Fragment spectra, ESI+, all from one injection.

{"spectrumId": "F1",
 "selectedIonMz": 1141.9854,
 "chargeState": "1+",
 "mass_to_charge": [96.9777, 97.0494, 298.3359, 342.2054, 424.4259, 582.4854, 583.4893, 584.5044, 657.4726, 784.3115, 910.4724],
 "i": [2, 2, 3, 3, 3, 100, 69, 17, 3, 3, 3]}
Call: Ion formula C72H130N2NaO6+; adduct and structure open. This ion alone may not settle the call. Some main peaks are unassigned, so the spectrum may be mixed. Eluted at 402 s.

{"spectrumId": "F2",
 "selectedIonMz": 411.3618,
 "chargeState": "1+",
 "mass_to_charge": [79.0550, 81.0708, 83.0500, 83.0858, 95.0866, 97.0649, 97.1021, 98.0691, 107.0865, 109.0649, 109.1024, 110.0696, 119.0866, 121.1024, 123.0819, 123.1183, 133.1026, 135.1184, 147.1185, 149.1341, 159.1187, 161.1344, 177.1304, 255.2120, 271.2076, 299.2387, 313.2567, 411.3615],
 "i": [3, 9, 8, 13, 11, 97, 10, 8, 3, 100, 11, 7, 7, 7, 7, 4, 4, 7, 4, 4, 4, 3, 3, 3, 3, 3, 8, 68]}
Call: Tentative formulas, best first: C29H47O+ (48% of fragment height). Assuming C29H47O+: main product ions: 109.0649 C7H9O+, 97.1021 C7H13+, 97.0649 C6H9O+, 95.0866 C7H11+, 83.0858 C6H11+, 83.0500 C5H7O+, 81.0708 C6H9+. Eluted at 419 s.

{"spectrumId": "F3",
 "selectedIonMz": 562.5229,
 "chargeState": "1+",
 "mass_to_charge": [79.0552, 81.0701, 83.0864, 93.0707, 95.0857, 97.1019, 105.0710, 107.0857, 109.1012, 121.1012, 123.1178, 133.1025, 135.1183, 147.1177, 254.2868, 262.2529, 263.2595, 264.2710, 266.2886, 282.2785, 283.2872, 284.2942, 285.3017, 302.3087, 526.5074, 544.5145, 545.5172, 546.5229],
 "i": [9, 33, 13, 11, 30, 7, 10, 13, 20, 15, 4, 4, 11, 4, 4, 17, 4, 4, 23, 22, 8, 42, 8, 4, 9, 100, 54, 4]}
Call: Ion formula C36H68NO3+; adduct and structure open. Likely class: Sphingolipids. Eluted at 413 s.
Assigned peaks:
  m/z 79.0552 C6H7+
  m/z 81.0701 C6H9+
  m/z 83.0864 C6H11+
  m/z 93.0707 C7H9+
  m/z 95.0857 C7H11+
  m/z 97.1019 C7H13+
  m/z 107.0857 C8H11+
  m/z 109.1012 C8H13+
  m/z 121.1012 C9H13+
  m/z 123.1178 C9H15+
  m/z 262.2529 C18H32N+
  m/z 282.2785 C18H36NO+
  m/z 284.2942 C18H38NO+
  m/z 545.5172 C36H67NO2+•

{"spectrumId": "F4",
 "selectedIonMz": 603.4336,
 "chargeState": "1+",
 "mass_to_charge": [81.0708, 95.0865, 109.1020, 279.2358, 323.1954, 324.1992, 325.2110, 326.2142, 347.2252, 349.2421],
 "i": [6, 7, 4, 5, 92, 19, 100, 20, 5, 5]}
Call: Fragments with one fitting formula: 95.0865 C7H11+, 81.0708 C6H9+. Eluted at 419 s.

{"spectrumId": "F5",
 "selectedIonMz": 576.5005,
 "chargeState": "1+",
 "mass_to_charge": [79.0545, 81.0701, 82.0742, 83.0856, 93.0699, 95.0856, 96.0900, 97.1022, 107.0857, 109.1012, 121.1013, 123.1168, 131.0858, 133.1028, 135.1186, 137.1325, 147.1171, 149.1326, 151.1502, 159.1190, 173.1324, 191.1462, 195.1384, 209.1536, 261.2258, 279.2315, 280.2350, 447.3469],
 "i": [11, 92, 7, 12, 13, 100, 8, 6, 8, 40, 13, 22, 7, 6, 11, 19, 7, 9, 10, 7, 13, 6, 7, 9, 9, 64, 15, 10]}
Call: Fragments with one fitting formula: 173.1324 C13H17+, 149.1326 C11H17+, 147.1171 C11H15+, 137.1325 C10H17+, 131.0858 C10H11+, 123.1168 C9H15+, 121.1013 C9H13+, 109.1012 C8H13+, 107.0857 C8H11+, 97.1022 C7H13+, 95.0856 C7H11+, 93.0699 C7H9+, 83.0856 C6H11+, 81.0701 C6H9+, 79.0545 C6H7+. Tentative formulas, best first: C36H66NO4+ (82% of fragment height). Eluted at 418 s.

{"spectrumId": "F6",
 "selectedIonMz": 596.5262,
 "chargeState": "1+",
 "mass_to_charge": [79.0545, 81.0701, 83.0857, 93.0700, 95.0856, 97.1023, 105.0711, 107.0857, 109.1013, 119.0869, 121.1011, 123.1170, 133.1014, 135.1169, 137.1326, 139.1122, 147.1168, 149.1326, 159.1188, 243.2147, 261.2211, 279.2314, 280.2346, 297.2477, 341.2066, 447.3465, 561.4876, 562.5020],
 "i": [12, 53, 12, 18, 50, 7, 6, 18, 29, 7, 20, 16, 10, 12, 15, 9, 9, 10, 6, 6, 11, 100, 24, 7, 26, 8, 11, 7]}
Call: Ion C36H70NO5+, likely [M+NH4]+ of C36H66O5; structure open. Eluted at 398 s.
Assigned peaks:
  m/z 79.0545 C6H7+
  m/z 81.0701 C6H9+
  m/z 83.0857 C6H11+
  m/z 93.0700 C7H9+
  m/z 95.0856 C7H11+
  m/z 107.0857 C8H11+
  m/z 109.1013 C8H13+
  m/z 121.1011 C9H13+
  m/z 123.1170 C9H15+
  m/z 133.1014 C10H13+
  m/z 135.1169 C10H15+
  m/z 137.1326 C10H17+
  m/z 139.1122 C9H15O+
  m/z 147.1168 C11H15+
  m/z 149.1326 C11H17+
  m/z 261.2211 C18H29O+
  m/z 279.2314 C18H31O2+
  m/z 561.4876 C36H65O4+ (loss of H2O + NH3)

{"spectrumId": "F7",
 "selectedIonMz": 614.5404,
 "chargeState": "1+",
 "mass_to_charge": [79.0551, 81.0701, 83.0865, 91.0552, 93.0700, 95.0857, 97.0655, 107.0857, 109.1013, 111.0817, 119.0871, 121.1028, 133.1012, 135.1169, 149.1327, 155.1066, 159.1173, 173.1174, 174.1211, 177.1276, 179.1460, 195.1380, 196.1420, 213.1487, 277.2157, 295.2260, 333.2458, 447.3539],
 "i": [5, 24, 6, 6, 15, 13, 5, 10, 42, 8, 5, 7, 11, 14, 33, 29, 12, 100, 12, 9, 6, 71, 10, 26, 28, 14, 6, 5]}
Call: Fragments with one fitting formula: 159.1173 C12H15+, 149.1327 C11H17+, 135.1169 C10H15+, 133.1012 C10H13+, 109.1013 C8H13+, 107.0857 C8H11+, 97.0655 C6H9O+, 95.0857 C7H11+, 93.0700 C7H9+, 91.0552 C7H7+, 83.0865 C6H11+, 81.0701 C6H9+, 79.0551 C6H7+. Eluted at 403 s.

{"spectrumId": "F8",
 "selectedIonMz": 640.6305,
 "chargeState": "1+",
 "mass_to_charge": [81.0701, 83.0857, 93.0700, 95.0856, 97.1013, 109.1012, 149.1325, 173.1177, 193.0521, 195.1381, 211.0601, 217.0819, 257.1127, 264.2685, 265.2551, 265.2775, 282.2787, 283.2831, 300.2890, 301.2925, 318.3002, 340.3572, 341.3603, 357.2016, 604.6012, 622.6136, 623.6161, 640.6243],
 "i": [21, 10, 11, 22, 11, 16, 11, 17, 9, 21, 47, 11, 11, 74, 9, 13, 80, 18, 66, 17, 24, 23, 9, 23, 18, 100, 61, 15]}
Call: Fragments with one fitting formula: 173.1177 C9H17O3+, 149.1325 C11H17+, 109.1012 C8H13+, 97.1013 C7H13+, 95.0856 C7H11+, 93.0700 C7H9+, 83.0857 C6H11+, 81.0701 C6H9+. Eluted at 403 s.

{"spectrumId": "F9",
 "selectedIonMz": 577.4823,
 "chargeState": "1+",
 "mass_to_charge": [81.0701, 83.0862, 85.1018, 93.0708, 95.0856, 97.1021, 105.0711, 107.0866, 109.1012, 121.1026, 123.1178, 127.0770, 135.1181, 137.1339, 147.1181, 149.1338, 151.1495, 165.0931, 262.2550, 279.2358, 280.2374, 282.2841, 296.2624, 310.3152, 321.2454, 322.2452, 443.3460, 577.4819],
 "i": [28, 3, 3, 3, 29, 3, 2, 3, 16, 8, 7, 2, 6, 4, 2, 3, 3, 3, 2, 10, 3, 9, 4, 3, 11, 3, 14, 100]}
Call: Ion formula probably C36H65O5+. This ion alone may not settle the call. Eluted at 416 s.
Assigned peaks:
  m/z 81.0701 C6H9+
  m/z 83.0862 C6H11+
  m/z 85.1018 C6H13+
  m/z 93.0708 C7H9+
  m/z 95.0856 C7H11+
  m/z 97.1021 C7H13+
  m/z 109.1012 C8H13+
  m/z 123.1178 C9H15+
  m/z 577.4819 C36H65O5+ precursor

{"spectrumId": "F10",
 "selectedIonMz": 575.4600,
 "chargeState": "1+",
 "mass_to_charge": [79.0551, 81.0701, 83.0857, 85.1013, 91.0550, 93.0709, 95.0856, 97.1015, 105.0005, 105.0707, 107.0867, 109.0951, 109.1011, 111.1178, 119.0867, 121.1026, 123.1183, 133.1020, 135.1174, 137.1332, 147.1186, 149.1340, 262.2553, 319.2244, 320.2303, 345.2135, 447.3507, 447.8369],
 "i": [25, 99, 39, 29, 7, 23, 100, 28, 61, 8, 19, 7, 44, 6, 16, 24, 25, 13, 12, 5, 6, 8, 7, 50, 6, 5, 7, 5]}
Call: Fragments with one fitting formula: 137.1332 C10H17+, 135.1174 C10H15+, 133.1020 C10H13+, 111.1178 C8H15+, 109.1011 C8H13+, 105.0707 C8H9+, 97.1015 C7H13+, 95.0856 C7H11+, 91.0550 C7H7+, 85.1013 C6H13+, 83.0857 C6H11+, 81.0701 C6H9+, 79.0551 C6H7+. Eluted at 402 s.

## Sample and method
Species: Zea mays with Bacillus subtilis
Acquired on: Q-Exactive
Preparation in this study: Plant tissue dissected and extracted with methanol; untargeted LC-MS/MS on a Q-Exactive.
Treatment: Bacillus subtilis inoculation
Extract: methanol
Material: corn plant tissue
Dataset: Corn-Bacillus Interaction V
Keywords: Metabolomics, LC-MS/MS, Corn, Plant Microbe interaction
